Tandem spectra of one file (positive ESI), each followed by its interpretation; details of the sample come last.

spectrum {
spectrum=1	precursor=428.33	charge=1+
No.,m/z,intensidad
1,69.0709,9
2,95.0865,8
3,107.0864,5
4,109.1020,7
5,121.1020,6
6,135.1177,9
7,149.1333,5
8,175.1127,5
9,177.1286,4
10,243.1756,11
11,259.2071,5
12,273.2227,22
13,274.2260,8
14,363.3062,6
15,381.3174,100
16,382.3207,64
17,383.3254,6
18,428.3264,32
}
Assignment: By mass alone: 109.1020 C8H13+, 95.0865 C7H11+, 69.0709 C5H9+. Formula: undetermined. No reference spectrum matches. RT 7.2 min.

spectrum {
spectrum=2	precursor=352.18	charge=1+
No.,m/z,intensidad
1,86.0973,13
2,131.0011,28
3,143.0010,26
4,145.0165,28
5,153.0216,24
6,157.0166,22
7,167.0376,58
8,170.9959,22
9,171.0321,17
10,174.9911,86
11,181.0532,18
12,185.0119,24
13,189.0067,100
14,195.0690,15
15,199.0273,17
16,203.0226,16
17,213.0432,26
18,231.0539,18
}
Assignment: Reads as metal adduct ion. (p = 0.76). RT 7.2 min.

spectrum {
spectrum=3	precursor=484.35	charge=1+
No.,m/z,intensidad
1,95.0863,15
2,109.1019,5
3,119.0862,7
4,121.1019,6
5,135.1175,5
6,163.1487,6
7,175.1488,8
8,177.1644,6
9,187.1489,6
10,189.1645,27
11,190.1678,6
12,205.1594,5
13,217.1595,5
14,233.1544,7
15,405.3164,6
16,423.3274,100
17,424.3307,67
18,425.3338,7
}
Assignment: Ion formula C31H47O4+; adduct and structure open. The selected precursor is its M+1 isotope peak. (p = 0.95). RT 7.2 min.

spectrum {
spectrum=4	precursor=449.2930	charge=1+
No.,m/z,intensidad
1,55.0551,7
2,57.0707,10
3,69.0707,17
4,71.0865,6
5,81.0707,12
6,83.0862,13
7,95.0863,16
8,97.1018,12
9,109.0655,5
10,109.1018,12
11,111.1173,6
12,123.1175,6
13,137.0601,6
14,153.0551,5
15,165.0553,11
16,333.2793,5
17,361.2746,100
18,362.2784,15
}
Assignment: By mass alone: 153.0551 C8H9O3+, 111.1173 C8H15+, 109.1018 C8H13+, 109.0655 C7H9O+, 97.1018 C7H13+, 95.0863 C7H11+, 83.0862 C6H11+, 81.0707 C6H9+, 71.0865 C5H11+, 69.0707 C5H9+, 57.0707 C4H9+, 55.0551 C4H7+. Formula: undetermined. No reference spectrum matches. RT 7.2 min.

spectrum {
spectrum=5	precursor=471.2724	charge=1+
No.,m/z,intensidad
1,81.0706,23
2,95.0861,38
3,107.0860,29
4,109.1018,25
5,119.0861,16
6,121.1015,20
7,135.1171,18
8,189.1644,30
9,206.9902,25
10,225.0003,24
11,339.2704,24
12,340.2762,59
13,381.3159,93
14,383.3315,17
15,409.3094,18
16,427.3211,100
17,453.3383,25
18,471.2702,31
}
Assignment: By mass alone: 119.0861 C9H11+, 109.1018 C8H13+, 107.0860 C8H11+, 95.0861 C7H11+, 81.0706 C6H9+. Formula: undetermined. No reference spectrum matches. RT 7.2 min.

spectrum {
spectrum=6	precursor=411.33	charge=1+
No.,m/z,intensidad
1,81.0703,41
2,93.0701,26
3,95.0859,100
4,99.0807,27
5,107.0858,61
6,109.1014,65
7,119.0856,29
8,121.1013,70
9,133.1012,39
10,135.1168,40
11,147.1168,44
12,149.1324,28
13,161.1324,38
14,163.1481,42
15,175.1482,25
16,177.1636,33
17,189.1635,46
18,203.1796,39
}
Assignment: By mass alone: 163.1481 C12H19+, 161.1324 C12H17+, 119.0856 C9H11+, 109.1014 C8H13+, 107.0858 C8H11+, 95.0859 C7H11+, 93.0701 C7H9+, 81.0703 C6H9+. Formula: undetermined. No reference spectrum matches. RT 7.3 min.

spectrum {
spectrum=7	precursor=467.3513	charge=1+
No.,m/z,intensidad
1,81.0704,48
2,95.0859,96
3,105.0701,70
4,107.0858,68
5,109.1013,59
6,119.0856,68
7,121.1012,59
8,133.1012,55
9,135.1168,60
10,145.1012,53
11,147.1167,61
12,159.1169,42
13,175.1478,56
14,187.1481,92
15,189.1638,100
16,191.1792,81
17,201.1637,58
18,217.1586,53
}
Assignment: By mass alone: 159.1169 C12H15+, 145.1012 C11H13+, 119.0856 C9H11+, 109.1013 C8H13+, 107.0858 C8H11+, 105.0701 C8H9+, 95.0859 C7H11+, 81.0704 C6H9+. Formula: undetermined. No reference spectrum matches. RT 7.3 min.

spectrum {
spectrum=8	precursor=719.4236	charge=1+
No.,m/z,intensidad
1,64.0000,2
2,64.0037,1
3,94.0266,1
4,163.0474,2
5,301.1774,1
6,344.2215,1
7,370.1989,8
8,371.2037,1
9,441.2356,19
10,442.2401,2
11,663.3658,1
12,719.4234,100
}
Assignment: Formula: undetermined. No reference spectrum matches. RT 7.3 min.

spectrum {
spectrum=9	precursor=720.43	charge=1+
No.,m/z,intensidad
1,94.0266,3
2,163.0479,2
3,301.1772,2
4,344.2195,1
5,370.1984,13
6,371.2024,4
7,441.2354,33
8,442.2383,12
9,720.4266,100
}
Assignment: [M+Na]+ of C40H60N2O8; a weak lead is Antioxidant 697, CC(C)(C)c1cc(CCC(=O)OCCNC(=O)C(=O)NCCOC(=O)CCc2cc(C(C)(C)C)c(O)c(C(C)(C)C)c2)cc(C(C)(C)C)c1O or something close to it. The selected precursor is its M+1 isotope peak. (p = 0.58). RT 7.3 min.

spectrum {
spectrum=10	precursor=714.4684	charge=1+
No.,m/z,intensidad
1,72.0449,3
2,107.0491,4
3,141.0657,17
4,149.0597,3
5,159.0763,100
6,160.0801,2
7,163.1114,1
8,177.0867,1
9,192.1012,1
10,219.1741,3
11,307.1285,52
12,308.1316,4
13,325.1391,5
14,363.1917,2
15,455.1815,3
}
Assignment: By mass alone: 159.0763 C6H11N2O3+, 141.0657 C6H9N2O2+. Formula: undetermined. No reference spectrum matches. RT 7.3 min.

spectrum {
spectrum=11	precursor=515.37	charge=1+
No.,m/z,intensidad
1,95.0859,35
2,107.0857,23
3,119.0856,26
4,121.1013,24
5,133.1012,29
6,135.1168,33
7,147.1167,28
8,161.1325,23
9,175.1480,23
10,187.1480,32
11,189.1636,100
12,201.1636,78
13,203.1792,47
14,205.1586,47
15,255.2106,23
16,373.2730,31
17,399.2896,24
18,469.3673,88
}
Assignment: By mass alone: 161.1325 C12H17+, 119.0856 C9H11+, 107.0857 C8H11+, 95.0859 C7H11+. Formula: undetermined. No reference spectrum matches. RT 7.3 min.

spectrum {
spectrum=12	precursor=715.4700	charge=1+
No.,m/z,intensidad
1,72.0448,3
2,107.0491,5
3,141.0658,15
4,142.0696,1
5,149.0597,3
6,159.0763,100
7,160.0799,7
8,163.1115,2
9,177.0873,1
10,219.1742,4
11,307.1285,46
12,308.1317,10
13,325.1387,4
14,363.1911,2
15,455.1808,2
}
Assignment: Likely Antioxidant 697, CC(C)(C)c1cc(CCC(=O)OCCNC(=O)C(=O)NCCOC(=O)CCc2cc(C(C)(C)C)c(O)c(C(C)(C)C)c2)cc(C(C)(C)C)c1O (C40H60N2O8, [M+NH4]+). The selected precursor is its M+1 isotope peak. (p = 0.73). RT 7.3 min.

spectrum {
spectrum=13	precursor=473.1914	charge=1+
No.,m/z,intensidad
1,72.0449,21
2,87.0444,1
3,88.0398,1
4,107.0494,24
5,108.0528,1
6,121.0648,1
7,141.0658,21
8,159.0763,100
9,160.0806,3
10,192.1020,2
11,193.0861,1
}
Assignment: By mass alone: 159.0763 C6H11N2O3+, 141.0658 C6H9N2O2+, 72.0449 C3H6NO+. Formula: undetermined. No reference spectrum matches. RT 7.3 min.

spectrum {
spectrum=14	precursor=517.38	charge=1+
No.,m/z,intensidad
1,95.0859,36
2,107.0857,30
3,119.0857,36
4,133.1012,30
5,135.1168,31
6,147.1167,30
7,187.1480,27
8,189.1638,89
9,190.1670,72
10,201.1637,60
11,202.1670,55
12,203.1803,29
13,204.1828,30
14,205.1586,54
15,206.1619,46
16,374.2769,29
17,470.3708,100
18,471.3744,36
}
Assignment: C32H51O5+; most likely C32H50O5 as [M+H]+. No structure assigned. The selected precursor is its M+2 isotope peak. (p = 0.84). RT 7.3 min.

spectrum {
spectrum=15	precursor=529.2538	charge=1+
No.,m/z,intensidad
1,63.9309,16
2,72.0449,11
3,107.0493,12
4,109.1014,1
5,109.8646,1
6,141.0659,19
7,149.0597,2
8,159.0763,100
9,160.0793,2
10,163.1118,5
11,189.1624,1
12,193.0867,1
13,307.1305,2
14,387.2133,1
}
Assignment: By mass alone: 159.0763 C6H11N2O3+, 141.0659 C6H9N2O2+, 72.0449 C3H6NO+. Formula: undetermined. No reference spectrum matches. RT 7.3 min.

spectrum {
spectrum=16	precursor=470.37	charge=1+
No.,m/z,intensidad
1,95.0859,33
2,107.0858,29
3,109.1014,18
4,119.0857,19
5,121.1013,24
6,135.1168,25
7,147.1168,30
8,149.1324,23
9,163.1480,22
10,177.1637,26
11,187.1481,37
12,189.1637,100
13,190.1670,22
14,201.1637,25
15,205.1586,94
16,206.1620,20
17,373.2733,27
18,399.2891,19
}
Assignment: C31H49O3+; most likely C31H48O3 as [M+H]+. No structure assigned. Likely class: Prenol lipids. The selected precursor is its M+1 isotope peak. (p = 0.89). RT 7.3 min.

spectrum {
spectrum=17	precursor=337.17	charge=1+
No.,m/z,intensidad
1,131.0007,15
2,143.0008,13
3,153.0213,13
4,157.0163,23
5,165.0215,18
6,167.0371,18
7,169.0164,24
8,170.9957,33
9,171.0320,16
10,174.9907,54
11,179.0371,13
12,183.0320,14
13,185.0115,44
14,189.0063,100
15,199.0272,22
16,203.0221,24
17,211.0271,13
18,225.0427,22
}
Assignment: Reads as nickel adduct ion (NiC15H35O2S+). (p = 0.66). RT 7.3 min.

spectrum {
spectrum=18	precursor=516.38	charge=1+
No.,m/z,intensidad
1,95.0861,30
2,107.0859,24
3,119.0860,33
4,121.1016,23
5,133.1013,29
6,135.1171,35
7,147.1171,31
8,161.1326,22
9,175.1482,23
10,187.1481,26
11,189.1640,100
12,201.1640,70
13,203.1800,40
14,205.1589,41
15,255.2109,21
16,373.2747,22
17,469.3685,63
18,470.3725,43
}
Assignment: C32H51O5+; most likely C32H50O5 as [M+H]+. No structure assigned. The selected precursor is its M+1 isotope peak. (p = 0.77). RT 7.3 min.

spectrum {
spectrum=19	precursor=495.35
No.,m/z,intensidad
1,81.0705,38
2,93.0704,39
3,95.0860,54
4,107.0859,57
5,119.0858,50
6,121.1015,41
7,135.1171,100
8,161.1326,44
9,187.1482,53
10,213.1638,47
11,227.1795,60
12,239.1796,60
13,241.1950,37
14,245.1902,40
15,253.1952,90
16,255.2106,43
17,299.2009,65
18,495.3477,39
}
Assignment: By mass alone: 161.1326 C12H17+, 119.0858 C9H11+, 107.0859 C8H11+, 95.0860 C7H11+, 93.0704 C7H9+, 81.0705 C6H9+. Formula: undetermined. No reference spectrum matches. RT 7.3 min.

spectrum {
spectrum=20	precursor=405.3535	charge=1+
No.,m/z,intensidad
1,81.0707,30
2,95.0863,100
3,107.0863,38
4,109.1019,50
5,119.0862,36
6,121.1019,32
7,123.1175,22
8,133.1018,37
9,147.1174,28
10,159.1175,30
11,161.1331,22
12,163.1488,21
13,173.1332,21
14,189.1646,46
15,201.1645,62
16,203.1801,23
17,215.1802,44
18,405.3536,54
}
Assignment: By mass alone: 173.1332 C13H17+, 163.1488 C12H19+, 161.1331 C12H17+, 159.1175 C12H15+, 119.0862 C9H11+, 109.1019 C8H13+, 107.0863 C8H11+, 95.0863 C7H11+, 81.0707 C6H9+. Formula: undetermined. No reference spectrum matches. RT 7.3 min.

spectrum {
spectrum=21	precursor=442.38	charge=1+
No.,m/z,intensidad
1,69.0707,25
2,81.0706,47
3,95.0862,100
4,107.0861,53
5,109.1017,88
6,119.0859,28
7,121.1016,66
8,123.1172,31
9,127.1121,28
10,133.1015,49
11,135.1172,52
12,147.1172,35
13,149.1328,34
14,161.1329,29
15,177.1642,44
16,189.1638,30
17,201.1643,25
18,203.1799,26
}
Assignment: By mass alone: 161.1329 C12H17+, 119.0859 C9H11+, 109.1017 C8H13+, 107.0861 C8H11+, 95.0862 C7H11+, 81.0706 C6H9+, 69.0707 C5H9+. Formula: undetermined. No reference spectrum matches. RT 7.4 min.

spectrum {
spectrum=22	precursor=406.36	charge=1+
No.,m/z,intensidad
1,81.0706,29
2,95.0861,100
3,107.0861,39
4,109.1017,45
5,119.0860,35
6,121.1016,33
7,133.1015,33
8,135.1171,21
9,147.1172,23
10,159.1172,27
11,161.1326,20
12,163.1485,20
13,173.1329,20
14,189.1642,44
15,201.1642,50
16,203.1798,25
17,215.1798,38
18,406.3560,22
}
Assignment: By mass alone: 173.1329 C13H17+, 163.1485 C12H19+, 161.1326 C12H17+, 159.1172 C12H15+, 119.0860 C9H11+, 109.1017 C8H13+, 107.0861 C8H11+, 95.0861 C7H11+, 81.0706 C6H9+. Formula: undetermined. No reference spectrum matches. RT 7.4 min.

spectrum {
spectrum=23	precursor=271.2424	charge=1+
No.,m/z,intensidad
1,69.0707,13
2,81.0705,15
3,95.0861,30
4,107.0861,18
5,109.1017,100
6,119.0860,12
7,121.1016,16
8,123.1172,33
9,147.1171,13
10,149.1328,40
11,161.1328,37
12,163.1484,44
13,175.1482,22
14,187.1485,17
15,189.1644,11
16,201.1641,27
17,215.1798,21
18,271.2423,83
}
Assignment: By mass alone: 163.1484 C12H19+, 161.1328 C12H17+, 119.0860 C9H11+, 109.1017 C8H13+, 107.0861 C8H11+, 95.0861 C7H11+, 81.0705 C6H9+, 69.0707 C5H9+. Formula: undetermined. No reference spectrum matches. RT 7.4 min.

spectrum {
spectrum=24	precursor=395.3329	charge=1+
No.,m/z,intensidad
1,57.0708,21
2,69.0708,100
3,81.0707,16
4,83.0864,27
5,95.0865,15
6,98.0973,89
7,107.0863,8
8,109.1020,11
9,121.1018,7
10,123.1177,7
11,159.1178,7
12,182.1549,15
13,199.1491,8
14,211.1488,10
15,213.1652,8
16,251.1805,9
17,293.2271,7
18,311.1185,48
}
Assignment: By mass alone: 159.1178 C12H15+, 109.1020 C8H13+, 107.0863 C8H11+, 98.0973 C6H12N+, 95.0865 C7H11+, 83.0864 C6H11+, 81.0707 C6H9+, 69.0708 C5H9+, 57.0708 C4H9+. Formula: undetermined. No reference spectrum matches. RT 7.4 min.

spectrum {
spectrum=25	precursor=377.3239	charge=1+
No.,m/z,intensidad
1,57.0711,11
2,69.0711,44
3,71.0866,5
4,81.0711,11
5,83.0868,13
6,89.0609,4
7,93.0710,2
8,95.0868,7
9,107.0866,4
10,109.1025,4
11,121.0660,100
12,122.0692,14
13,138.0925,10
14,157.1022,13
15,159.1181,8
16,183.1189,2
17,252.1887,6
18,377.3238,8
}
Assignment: By mass alone: 159.1181 C12H15+, 157.1022 C12H13+, 138.0925 C8H12NO+, 121.0660 C8H9O+, 71.0866 C5H11+. Formula: undetermined. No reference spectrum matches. RT 7.4 min.

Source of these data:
Sample origin: Euphorbiaceae
Acquired on: Q-Exactive Plus
Preparation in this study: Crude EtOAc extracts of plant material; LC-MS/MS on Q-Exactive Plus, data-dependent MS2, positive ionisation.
Method: Q-Exactive Plus, ddMS2, positive mode
Material: plant crude extract
Extract: ethyl acetate
Setting: New Caledonia
Study: New Caledonian Euphorbiaceae part2
MassIVE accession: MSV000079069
